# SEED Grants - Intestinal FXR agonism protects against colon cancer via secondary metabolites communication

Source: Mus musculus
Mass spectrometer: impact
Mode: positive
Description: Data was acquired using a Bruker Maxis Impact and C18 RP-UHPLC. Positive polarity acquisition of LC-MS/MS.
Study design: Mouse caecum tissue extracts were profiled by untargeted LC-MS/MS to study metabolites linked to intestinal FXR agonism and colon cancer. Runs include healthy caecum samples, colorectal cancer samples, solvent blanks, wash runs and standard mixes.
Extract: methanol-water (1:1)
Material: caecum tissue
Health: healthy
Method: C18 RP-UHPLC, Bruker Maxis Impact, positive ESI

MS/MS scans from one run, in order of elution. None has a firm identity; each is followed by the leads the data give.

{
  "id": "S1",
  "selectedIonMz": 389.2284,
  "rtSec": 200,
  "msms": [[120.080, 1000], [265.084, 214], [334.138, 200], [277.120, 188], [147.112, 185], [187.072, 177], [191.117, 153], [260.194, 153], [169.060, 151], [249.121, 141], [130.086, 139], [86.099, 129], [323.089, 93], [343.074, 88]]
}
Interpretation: By mass alone: 169.060 C7H9N2O3+, 120.080 C8H10N+. Possible markers: 120.080 (phenylalanine immonium). No formula scored well. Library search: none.

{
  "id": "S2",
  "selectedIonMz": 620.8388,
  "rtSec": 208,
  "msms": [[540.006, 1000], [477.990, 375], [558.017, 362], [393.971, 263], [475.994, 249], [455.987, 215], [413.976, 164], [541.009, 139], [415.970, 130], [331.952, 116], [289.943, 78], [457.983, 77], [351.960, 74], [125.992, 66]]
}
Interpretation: Reads as inorganic or metal-containing ion.

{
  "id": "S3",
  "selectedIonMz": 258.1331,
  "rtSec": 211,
  "msms": [[152.107, 1000, "C9H14NO+ (C3H6O4 lost)"], [194.117, 444, "C11H16NO2+ (CH2O2 + H2O lost)"], [152.071, 282, "C8H10NO2+ (C4H10O3 lost)"], [148.113, 227], [166.123, 221, "C10H16NO+ (C2H4O4 lost)"], [106.066, 186], [153.110, 113], [110.059, 107, "C6H8NO+ (C6H12O4 lost)"], [82.066, 100, "C5H8N+ (C7H12O5 lost)"], [122.097, 93, "C8H12N+ (C4H8O5 lost)"], [140.111, 80], [195.119, 64], [212.128, 63, "C11H18NO3+ (CH2O2 lost)"], [111.045, 55]]
}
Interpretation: The ion is C12H20NO5+. This scan alone may not settle the call.

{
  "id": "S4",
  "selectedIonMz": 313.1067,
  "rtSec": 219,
  "msms": [[267.100, 1000, "C17H15O3+ (CH2O2 lost)"], [225.091, 899, "C15H13O2+ (C3H4O3 lost)"], [249.091, 741, "C17H13O2+ (CH2O2 + H2O lost)"], [221.095, 473, "C16H13O+ (C2H4O4 lost)"], [107.051, 390], [253.086, 324, "C16H13O3+ (C2H4O2 lost)"], [207.081, 300, "C15H11O+ (C3H6O4 lost)"], [295.095, 287, "C18H15O4+ (H2O lost)"], [231.081, 231], [277.087, 226], [197.097, 217], [179.083, 196], [259.075, 193, "C18H11O2+ (3 H2O lost)"], [173.061, 189]]
}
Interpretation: C18H17O5+; most likely C18H16O5 as [M+H]+. No structure assigned.

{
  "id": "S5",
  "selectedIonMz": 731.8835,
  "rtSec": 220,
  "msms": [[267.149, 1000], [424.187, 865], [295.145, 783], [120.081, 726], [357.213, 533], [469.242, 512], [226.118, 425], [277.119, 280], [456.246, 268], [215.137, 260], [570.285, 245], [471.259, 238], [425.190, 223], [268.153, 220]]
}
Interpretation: By mass alone: 120.081 C8H10N+. Possible markers: 120.081 (phenylalanine immonium). No formula scored well. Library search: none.

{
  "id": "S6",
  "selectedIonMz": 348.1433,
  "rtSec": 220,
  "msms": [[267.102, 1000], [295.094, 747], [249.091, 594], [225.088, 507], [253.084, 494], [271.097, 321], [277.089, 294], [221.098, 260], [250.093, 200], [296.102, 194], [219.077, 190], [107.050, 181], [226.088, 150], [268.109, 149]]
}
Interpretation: The ion is C18H22NO6+. This scan alone may not settle the call.

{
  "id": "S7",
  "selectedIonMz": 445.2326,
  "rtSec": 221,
  "msms": [[250.144, 1000, "C14H20NO3+ (C10H13NO3 lost)"], [137.060, 558, "C8H9O2+"], [267.170, 501, "C14H23N2O3+ (C10H10O3 lost)"], [251.148, 162], [179.071, 140, "C10H11O3+"], [268.173, 71], [445.234, 50, "precursor"], [138.061, 30], [209.053, 28], [114.089, 25], [120.080, 24], [389.289, 23], [191.075, 22], [159.084, 20]]
}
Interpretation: Tentatively JBIR-94, COc1cc(CCC(=O)NCCCCNC(=O)CCc2ccc(O)c(OC)c2)ccc1O (C24H32N2O6, [M+H]+). Class: Phenols.
Structure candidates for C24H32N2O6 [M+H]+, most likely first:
- JBIR-94, COc1cc(CCC(=O)NCCCCNC(=O)CCc2ccc(O)c(OC)c2)ccc1O: 0.64
- something else: 0.36

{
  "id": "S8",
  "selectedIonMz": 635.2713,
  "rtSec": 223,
  "msms": [[305.149, 1000, "C16H21N2O4+"], [450.203, 385], [287.139, 382, "C16H19N2O3+"], [140.070, 247, "C7H10NO2+"], [591.277, 201], [306.151, 180], [617.259, 95, "C33H37N4O8+ (H2O lost)"], [451.208, 81], [288.140, 78, "C8H22N3O8+"], [148.076, 78, "C9H10NO+"], [300.159, 65, "C18H22NO3+"], [244.112, 53, "C18H14N+"], [242.089, 51], [110.071, 50, "C5H8N3+"]]
}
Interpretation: C33H39N4O9+; most likely C33H38N4O9 as [M+H]+. No structure assigned. Class: Tetrapyrroles and derivatives.

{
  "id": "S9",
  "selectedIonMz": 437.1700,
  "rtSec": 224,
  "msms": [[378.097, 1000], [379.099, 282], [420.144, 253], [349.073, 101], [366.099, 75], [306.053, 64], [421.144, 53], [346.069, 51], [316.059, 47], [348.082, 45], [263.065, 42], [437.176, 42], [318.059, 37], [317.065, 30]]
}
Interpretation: Losses from the precursor: NH3 to 420.144, C3H9N to 378.097. Formula candidates: C24H25N2O6+ (score 0.89, explains 53%). If C24H25N2O6+: main product ions: 420.144 C24H22NO6+, 378.097 C21H16NO6+, 263.065 C12H11N2O5+. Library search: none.

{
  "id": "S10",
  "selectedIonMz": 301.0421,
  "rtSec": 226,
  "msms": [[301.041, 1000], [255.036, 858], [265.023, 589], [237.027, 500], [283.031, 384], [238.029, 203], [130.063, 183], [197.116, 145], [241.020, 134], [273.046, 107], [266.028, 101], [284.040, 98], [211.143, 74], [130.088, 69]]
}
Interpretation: Losses from the precursor: H2O to 283.031, CH2O2 to 255.036, C2H4O2 to 241.020, CH2O2 + H2O to 237.027. No formula scored well. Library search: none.

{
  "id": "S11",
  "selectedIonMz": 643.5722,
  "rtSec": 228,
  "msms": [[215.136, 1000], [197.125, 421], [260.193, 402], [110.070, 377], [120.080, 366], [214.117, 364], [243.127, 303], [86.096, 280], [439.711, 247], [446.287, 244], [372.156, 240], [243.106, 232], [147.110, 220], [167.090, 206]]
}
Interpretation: By mass alone: 120.080 C8H10N+, 110.070 C5H8N3+, 86.096 C5H12N+. Possible markers: 120.080 (phenylalanine immonium), 110.070 (histidine immonium), 86.096 (leucine or isoleucine immonium). No formula scored well. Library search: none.

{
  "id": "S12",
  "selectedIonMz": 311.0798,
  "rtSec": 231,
  "msms": [[156.076, 1000, "C6H10N3O2+ (*Nc1cc(OC)nc(OC)n1)"], [108.045, 435, "C6H6NO+"], [156.012, 214], [173.057, 192], [154.060, 169, "C6H8N3O2+ (*Nc1cc(OC)nc(OC)n1)"], [92.049, 113, "C6H6N+ (*c1ccc(N)cc1)"], [245.102, 104, "C12H13N4O2+ (H2O2S lost)"], [155.068, 103, "C6H9N3O2+•"], [141.053, 89], [311.078, 88, "precursor"], [109.046, 88], [230.079, 70], [218.021, 65], [157.079, 65]]
}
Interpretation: Likely Sulfadimethoxine, COc1cc(NS(=O)(=O)c2ccc(N)cc2)nc(OC)n1 (C12H14N4O4S, [M+H]+). Class: Benzene and substituted derivatives.
Structure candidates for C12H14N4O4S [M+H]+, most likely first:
- Sulfadimethoxine, COc1cc(NS(=O)(=O)c2ccc(N)cc2)nc(OC)n1: 0.76
- sulphamoprine, COc1cc(OC)nc(NS(=O)(=O)c2ccc(N)cc2)n1: 0.09
- Sulfadoxine, COc1ncnc(NS(=O)(=O)c2ccc(N)cc2)c1OC: 0.05
- something else: 0.10

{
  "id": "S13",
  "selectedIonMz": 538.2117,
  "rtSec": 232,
  "msms": [[183.102, 1000, "C10H15O3+"], [519.384, 106], [184.107, 94], [130.087, 93], [129.101, 74], [182.098, 65], [147.112, 61], [501.369, 57], [520.374, 37], [502.370, 34], [110.069, 31], [483.362, 27], [337.248, 25], [484.364, 25]]
}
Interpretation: Ion formula probably C22H36NO14+. This scan alone may not settle the call.

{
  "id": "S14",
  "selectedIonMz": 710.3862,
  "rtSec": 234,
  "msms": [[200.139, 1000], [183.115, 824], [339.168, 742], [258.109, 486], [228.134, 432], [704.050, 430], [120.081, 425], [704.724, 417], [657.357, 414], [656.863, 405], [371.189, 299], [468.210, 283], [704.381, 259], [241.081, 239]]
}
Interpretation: By mass alone: 120.081 C8H10N+. Possible markers: 120.081 (phenylalanine immonium). No formula scored well. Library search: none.

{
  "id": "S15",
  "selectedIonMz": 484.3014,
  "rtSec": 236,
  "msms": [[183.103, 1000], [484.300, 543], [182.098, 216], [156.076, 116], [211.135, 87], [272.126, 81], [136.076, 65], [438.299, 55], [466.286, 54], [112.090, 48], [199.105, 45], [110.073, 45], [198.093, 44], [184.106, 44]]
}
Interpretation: By mass alone: 156.076 C6H10N3O2+, 136.076 C8H10NO+. No formula scored well. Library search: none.

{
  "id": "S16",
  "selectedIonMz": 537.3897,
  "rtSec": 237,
  "msms": [[537.387, 1000, "precursor"], [501.368, 790, "C30H49N2O4+ (2 H2O lost)"], [519.378, 662, "C30H51N2O5+ (H2O lost)"], [130.086, 518, "C6H12NO2+"], [129.101, 345], [520.382, 224], [84.082, 216], [502.375, 202, "C30H50N2O4+•"], [183.104, 201, "C13H13N+•"], [535.371, 199], [483.361, 185], [229.154, 167, "C11H21N2O3+"], [197.126, 164], [337.249, 161, "C19H33N2O3+"]]
}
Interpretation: C30H53N2O6+; most likely C30H52N2O6 as [M+H]+. No structure assigned. Class: Steroids and steroid derivatives.
Structure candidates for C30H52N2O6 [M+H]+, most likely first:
- CC(CCC(=O)NCCCCC(N)C(=O)O)C1CCC2C3C(O)C(O)C4CC(O)CCC4(C)C3CCC12C (in silico): 0.04
- Lys-CA, CC(CCC(=O)NC(CCCCN)C(=O)O)C1CCC2C3C(O)CC4CC(O)CCC4(C)C3CC(O)C12C: 0.03
- Lys-bMCA, CC(CCC(=O)NC(CCCCN)C(=O)O)C1CCC2C3C(O)C(O)C4CC(O)CCC4(C)C3CCC12C (in silico): 0.03
- something else: 0.90

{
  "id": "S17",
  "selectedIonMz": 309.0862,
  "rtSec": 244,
  "msms": [[263.081, 1000, "C16H11N2O2+ (CH2O2 lost)"], [206.083, 267, "C14H10N2+•"], [264.083, 200], [207.090, 144], [235.085, 82], [180.082, 64], [234.076, 60], [205.076, 59, "C14H9N2+ (C3H4O4 lost)"], [281.090, 59], [217.076, 55, "C15H9N2+ (C2H4O4 lost)"], [232.061, 35], [309.086, 34, "precursor"], [265.086, 29], [245.069, 27]]
}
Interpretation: Likely Flazin, O=C(O)c1cc2c([nH]c3ccccc32)c(-c2ccc(CO)o2)n1 (C17H12N2O4, [M+H]+). Class: Harmala alkaloids.
Structure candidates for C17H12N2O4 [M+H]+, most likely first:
- Flazin, O=C(O)c1cc2c([nH]c3ccccc32)c(-c2ccc(CO)o2)n1: 0.81
- something else: 0.19

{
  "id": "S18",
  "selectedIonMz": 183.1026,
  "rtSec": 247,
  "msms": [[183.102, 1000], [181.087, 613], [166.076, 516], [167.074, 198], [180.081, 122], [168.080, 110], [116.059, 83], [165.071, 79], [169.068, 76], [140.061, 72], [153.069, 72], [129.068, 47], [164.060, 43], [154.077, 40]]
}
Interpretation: Losses from the precursor: NH3 to 166.076. No formula scored well. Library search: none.

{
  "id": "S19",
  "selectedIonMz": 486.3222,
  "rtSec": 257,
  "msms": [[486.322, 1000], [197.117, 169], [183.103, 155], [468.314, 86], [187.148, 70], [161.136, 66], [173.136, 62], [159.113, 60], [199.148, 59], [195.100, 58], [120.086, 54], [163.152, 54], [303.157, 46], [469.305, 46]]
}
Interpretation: Ion formula probably C29H44NO5+. This scan alone may not settle the call.

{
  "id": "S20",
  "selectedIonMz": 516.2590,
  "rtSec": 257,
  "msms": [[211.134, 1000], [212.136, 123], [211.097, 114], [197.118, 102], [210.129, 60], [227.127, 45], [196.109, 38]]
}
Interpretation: Ion formula probably C28H38NO8+. This scan alone may not settle the call.

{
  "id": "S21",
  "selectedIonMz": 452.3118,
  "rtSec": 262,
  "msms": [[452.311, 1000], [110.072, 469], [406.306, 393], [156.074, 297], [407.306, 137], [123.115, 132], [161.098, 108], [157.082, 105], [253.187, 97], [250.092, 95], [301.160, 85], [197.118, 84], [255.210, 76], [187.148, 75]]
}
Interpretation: The ion is C24H42N3O5+. This scan alone may not settle the call.

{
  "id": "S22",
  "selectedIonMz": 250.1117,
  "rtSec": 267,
  "msms": [[182.049, 1000, "C6H8N5S+ (C5H8 lost)"], [134.046, 494, "C5H4N5+ (C6H12S lost)"], [165.024, 253, "C6H5N4S+ (C5H11N lost)"], [194.048, 113], [183.051, 91], [184.045, 76], [152.058, 62], [183.101, 60], [135.047, 45], [167.025, 43], [140.027, 34], [182.107, 22]]
}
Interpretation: C11H16N5S+; most likely C11H15N5S as [M+H]+. No structure assigned. This scan alone may not settle the call.
Structure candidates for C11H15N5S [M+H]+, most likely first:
- N-(3-methylbut-2-enyl)-2-methylsulfanyl-7H-purin-6-amine, CSc1nc(NCC=C(C)C)c2[nH]cnc2n1: 0.13
- something else: 0.87

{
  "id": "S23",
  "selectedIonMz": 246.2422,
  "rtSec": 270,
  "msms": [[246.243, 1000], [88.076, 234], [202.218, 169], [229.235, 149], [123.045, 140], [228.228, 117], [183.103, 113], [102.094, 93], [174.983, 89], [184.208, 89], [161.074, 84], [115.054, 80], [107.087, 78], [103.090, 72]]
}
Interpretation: The ion is C14H32NO2+.

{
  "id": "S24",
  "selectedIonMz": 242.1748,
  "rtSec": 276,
  "msms": [[183.102, 1000, "C10H15O3+ (C3H9N lost)"], [197.117, 395, "C11H17O3+ (C2H7N lost)"], [182.095, 229], [184.104, 106], [172.040, 97], [196.118, 64], [116.049, 60, "C8H6N+ (C5H18O3 lost)"], [200.106, 59], [91.048, 58], [198.128, 55], [146.056, 53], [166.075, 45], [131.074, 41], [181.089, 38]]
}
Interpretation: Ion formula probably C13H24NO3+. This scan alone may not settle the call.

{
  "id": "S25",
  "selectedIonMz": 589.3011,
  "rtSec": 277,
  "msms": [[464.217, 1000, "C26H30N3O5+ (C7H11NO lost)"], [465.225, 623], [466.230, 362], [421.234, 192, "C22H33N2O6+ (C11H8N2 lost)"], [346.190, 142, "C22H24N3O+"], [406.213, 132, "C24H28N3O3+ (C9H13NO3 lost)"], [589.302, 132, "precursor"], [392.195, 131, "C23H26N3O3+ (C10H15NO3 lost)"], [348.206, 129, "C22H26N3O+"], [405.202, 101, "C21H29N2O6+ (C12H12N2 lost)"], [467.234, 99], [299.137, 72], [355.260, 67], [333.182, 57, "C18H25N2O4+"]]
}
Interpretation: C33H41N4O6+; most likely C33H40N4O6 as [M+H]+. No structure assigned.
Structure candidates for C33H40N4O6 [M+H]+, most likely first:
- CC=C1C(=CC2=NC(=Cc3[nH]c(CC4NC(=O)C(CC)=C4C)c(C)c3CCC(=O)O)C(CCC(=O)O)=C2C)NC(=O)C1C (in silico): 0.13
- something else: 0.87

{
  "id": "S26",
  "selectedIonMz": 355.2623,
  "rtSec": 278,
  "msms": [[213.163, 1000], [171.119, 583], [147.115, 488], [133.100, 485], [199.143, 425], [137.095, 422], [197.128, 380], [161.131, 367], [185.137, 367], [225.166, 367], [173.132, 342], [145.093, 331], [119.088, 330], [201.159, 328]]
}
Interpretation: The ion is C24H35O2+.

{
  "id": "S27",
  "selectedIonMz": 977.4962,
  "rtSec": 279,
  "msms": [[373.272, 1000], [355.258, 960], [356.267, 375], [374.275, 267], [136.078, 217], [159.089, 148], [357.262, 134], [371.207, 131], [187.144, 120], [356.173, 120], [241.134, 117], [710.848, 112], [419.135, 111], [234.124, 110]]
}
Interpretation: Ion formula probably C48H81O16S2+. Much of the strong signal is not assigned to this ion.

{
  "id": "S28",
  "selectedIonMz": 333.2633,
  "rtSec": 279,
  "msms": [[109.102, 1000], [95.086, 835, "C7H11+"], [135.116, 650, "C10H15+ (C8H22O5 lost)"], [107.086, 544, "C8H11+"], [261.221, 500, "C18H29O+ (H8O4 lost)"], [121.101, 418, "C9H13+"], [93.071, 414], [133.103, 414], [279.231, 402, "C18H31O2+ (3 H2O lost)"], [161.131, 298], [145.103, 288], [131.086, 272, "C10H11+"], [105.070, 269, "C8H9+"], [119.088, 258]]
}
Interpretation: C18H37O5+; most likely C18H36O5 as [M+H]+. No structure assigned. Class: Fatty Acyls.

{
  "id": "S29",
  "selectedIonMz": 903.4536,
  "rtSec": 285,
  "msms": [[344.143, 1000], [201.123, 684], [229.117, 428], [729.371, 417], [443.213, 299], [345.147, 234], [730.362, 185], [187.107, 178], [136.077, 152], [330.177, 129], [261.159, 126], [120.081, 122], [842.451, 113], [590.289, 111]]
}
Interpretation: By mass alone: 120.081 C8H10N+. No formula scored well. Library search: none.
